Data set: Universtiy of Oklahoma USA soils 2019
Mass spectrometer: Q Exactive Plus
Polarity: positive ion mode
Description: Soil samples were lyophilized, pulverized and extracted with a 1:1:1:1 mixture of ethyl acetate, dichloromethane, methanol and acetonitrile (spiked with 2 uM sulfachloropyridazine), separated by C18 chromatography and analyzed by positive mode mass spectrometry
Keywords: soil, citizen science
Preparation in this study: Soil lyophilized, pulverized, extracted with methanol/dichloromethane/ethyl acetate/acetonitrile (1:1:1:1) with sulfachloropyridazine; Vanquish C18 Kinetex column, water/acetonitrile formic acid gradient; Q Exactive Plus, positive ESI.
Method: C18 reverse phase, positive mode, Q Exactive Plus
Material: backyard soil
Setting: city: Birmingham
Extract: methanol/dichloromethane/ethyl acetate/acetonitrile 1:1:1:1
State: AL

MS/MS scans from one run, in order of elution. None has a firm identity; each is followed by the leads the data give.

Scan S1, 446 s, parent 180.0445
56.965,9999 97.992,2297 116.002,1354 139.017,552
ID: Probably not a sample metabolite as such: calcium adduct ion, CaC6H10N3O+. Estimated probability 0.90.

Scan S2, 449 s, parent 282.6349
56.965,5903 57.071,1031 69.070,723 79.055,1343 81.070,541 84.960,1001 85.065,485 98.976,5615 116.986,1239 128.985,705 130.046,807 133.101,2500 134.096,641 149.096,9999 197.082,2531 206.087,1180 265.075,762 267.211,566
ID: Small ions: 81.070 C6H9+, 79.055 C6H7+, 69.070 C5H9+, 57.071 C4H9+.

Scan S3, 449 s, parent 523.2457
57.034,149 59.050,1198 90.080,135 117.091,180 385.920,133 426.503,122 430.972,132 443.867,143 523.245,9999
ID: Likely CCCc1ccc(C2OC(C(O)CO)C3OC(c4ccc(CCC)cc4)OC(CCC)C3O2)cc1 (C29H40O6, [M+K]+). This ion alone may not settle the call. Estimated probability 0.74.
Assigned peaks: 523.245 = precursor; 117.091 = C6H13O2+; 59.050 = C3H7O+; 57.034 = C3H5O+
